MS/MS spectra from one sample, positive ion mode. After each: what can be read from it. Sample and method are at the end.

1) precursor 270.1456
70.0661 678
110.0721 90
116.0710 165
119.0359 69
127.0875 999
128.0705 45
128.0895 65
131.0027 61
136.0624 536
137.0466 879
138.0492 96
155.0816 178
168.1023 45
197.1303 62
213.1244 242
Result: Likely Gly-Pro-Pro, NCC(=O)N1CCCC1C(=O)N1CCCC1C(=O)O or a close isomer (C12H19N3O4, [M+H]+). Retention 31 s.
Peaks:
- 213.1244 C10H17N2O3+ (loss of C2H3NO)
- 197.1303 C10H17N2O2+ (loss of C2H3NO2)
- 168.1023 C9H14NO2+
- 128.0705 C6H10NO2+
- 127.0875 C6H11N2O+
- 116.0710 C5H10NO2+
- 110.0721 C5H8N3+
- 70.0661 C4H8N+
Ranked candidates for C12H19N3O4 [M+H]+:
- Gly-Pro-Pro, NCC(=O)N1CCCC1C(=O)N1CCCC1C(=O)O, p=0.72
- not listed, p=0.28

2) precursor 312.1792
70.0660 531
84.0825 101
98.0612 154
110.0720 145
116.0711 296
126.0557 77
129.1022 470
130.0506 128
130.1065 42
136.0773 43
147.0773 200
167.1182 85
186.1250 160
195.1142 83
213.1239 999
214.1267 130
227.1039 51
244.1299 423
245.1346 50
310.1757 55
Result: Fragments with one fitting formula: 130.0506 C5H8NO3+, 116.0711 C5H10NO2+, 98.0612 C5H8NO+, 70.0660 C4H8N+. Retention 33 s.

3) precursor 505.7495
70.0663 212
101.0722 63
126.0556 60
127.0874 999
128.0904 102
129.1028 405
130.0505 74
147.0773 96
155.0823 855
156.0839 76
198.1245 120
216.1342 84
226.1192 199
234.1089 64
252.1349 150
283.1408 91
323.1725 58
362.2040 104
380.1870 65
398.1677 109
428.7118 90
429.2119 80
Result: Fragments with one fitting formula: 130.0505 C5H8NO3+, 101.0722 C4H9N2O+, 70.0663 C4H8N+. Retention 29 s.

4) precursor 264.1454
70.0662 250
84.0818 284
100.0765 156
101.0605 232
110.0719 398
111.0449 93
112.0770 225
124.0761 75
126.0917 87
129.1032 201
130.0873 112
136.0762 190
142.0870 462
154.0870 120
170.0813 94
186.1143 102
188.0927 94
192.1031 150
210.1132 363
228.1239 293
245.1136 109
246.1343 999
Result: Best ion formula, uncertain: C11H22NO6+. Retention 22 s.
Peaks:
- 246.1343 C11H20NO5+ (loss of H2O)
- 228.1239 C11H18NO4+ (loss of 2 H2O)
- 210.1132 C11H16NO3+ (loss of 3 H2O)
- 192.1031 C11H14NO2+ (loss of H8O4)
- 188.0927 C8H14NO4+ (loss of C3H8O2)
- 186.1143 C9H16NO3+ (loss of C2H6O3)
- 170.0813 C8H12NO3+ (loss of C3H10O3)
- 154.0870 C8H12NO2+
- 142.0870 C7H12NO2+
- 136.0762 C8H10NO+
- 130.0873 C6H12NO2+
- 126.0917 C7H12NO+
- 124.0761 C7H10NO+
- 112.0770 C6H10NO+
- 111.0449 C6H7O2+
- 101.0605 C5H9O2+
- 100.0765 C5H10NO+
- 84.0818 C5H10N+
- 70.0662 C4H8N+

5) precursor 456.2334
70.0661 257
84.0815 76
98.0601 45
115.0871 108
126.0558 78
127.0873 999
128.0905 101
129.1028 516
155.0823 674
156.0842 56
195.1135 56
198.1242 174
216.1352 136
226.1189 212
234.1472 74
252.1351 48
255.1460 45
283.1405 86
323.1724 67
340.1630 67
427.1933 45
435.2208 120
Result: Fragments with one fitting formula: 115.0871 C5H11N2O+, 84.0815 C5H10N+, 70.0661 C4H8N+. Candidate ion formulas, none certain: C21H34N3O8+ 0.10. Retention 25 s.

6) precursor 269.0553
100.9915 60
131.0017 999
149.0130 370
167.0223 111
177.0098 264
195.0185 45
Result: Reads as metal adduct ion. Retention 8 s.

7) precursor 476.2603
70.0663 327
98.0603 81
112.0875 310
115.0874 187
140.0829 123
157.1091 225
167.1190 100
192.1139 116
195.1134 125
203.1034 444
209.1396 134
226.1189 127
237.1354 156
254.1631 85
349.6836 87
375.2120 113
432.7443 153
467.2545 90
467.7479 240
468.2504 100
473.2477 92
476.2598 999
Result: Fragments with one fitting formula: 115.0874 C5H11N2O+, 70.0663 C4H8N+. Retention 30 s.

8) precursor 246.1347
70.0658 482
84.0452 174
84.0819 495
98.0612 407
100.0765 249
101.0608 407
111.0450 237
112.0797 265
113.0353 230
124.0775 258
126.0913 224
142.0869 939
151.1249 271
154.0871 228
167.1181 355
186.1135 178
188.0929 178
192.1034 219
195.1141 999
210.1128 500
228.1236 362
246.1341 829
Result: Composition C11H20NO5+; not identified further. A better scan would help confirm this. Retention 22 s.
Peaks:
- 246.1341 C11H20NO5+ (precursor)
- 228.1236 C11H18NO4+ (loss of H2O)
- 210.1128 C11H16NO3+ (loss of 2 H2O)
- 192.1034 C11H14NO2+ (loss of 3 H2O)
- 188.0929 C8H14NO4+ (loss of C3H6O)
- 186.1135 C9H16NO3+ (loss of C2H4O2)
- 154.0871 C8H12NO2+ (loss of C3H8O3)
- 142.0869 C7H12NO2+
- 126.0913 C7H12NO+
- 111.0450 C6H7O2+
- 101.0608 C5H9O2+
- 100.0765 C5H10NO+
- 98.0612 C5H8NO+
- 84.0819 C5H10N+
- 84.0452 C4H6NO+
- 70.0658 C4H8N+

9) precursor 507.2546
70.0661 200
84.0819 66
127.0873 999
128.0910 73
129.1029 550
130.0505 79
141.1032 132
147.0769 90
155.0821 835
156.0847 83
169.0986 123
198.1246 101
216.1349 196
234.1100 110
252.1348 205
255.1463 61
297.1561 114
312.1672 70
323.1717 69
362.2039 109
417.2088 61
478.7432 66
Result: Fragments with one fitting formula: 130.0505 C5H8NO3+, 84.0819 C5H10N+, 70.0661 C4H8N+. Retention 25 s.

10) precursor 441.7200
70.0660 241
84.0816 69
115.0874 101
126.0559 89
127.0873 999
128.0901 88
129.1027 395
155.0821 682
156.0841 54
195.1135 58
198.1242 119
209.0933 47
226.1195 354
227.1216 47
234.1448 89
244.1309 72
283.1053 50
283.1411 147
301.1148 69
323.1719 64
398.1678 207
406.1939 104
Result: Fragments with one fitting formula: 115.0874 C5H11N2O+, 84.0816 C5H10N+, 70.0660 C4H8N+. Retention 26 s.

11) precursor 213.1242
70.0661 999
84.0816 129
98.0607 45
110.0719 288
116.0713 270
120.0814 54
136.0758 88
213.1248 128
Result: Tentatively Pro-Pro, O=C(O)C1CCCN1C(=O)C1CCCN1 or a related isomer (C10H16N2O3, [M+H]+). Likely class: Carboxylic acids and derivatives. Retention 19 s.
Peaks:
- 213.1248 C10H17N2O3+ (precursor)
- 136.0758 C8H10NO+ (loss of C2H7NO2)
- 120.0814 C8H10N+ (loss of C2H7NO3)
- 116.0713 C5H10NO2+ (loss of C5H7NO)
- 98.0607 C5H8NO+
- 84.0816 C5H10N+
- 70.0661 C4H8N+
Ranked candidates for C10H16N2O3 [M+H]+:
- Pro-Pro, O=C(O)C1CCCN1C(=O)C1CCCN1, p=0.67
- not listed, p=0.33

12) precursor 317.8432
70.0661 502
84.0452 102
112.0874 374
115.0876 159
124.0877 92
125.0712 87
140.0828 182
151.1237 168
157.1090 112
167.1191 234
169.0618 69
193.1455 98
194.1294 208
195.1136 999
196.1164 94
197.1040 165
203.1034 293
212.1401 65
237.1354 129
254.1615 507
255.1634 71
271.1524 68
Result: Fragments with one fitting formula: 115.0876 C5H11N2O+, 84.0452 C4H6NO+, 70.0661 C4H8N+. Retention 30 s.

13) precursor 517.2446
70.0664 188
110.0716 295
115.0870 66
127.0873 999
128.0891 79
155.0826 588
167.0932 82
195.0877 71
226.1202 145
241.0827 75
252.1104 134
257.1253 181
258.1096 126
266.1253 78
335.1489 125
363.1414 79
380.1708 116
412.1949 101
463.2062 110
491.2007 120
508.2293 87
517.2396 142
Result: Fragments with one fitting formula: 115.0870 C5H11N2O+, 70.0664 C4H8N+. Retention 30 s.

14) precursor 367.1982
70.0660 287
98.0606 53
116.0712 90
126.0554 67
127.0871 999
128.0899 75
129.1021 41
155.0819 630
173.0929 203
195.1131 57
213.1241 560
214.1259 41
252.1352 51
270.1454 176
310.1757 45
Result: Tentatively NCC(=O)N1CCCC1C(=O)N1CCCC1C(=O)N1CCCC1C(=O)O or a related isomer (C17H26N4O5, [M+H]+). Likely class: Polypeptides. Retention 34 s.
Peaks:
- 310.1757 C15H24N3O4+ (loss of C2H3NO)
- 270.1454 C12H20N3O4+ (loss of C5H7NO)
- 252.1352 C12H18N3O3+
- 213.1241 C10H17N2O3+
- 195.1131 C10H15N2O2+
- 173.0929 C7H13N2O3+
- 129.1021 C6H13N2O+
- 127.0871 C6H11N2O+
- 126.0554 C6H8NO2+
- 116.0712 C5H10NO2+
- 98.0606 C5H8NO+
- 70.0660 C4H8N+
Ranked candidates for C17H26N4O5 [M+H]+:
- NCC(=O)N1CCCC1C(=O)N1CCCC1C(=O)N1CCCC1C(=O)O, p=0.64
- not listed, p=0.36

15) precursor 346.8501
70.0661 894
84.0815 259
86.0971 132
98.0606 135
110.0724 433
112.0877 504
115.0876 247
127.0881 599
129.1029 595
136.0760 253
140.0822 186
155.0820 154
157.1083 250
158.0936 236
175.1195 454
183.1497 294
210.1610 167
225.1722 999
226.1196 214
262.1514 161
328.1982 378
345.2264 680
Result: Fragments with one fitting formula: 127.0881 C6H11N2O+, 115.0876 C5H11N2O+, 86.0971 C5H12N+, 84.0815 C5H10N+, 70.0661 C4H8N+. Retention 26 s.

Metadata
Organism or sample type: Homo sapiens
Instrument: maXis
Time: time point 7
Extract: methanol
Material: saliva
Dataset: SEED - Saliva Metabolomics
Accession: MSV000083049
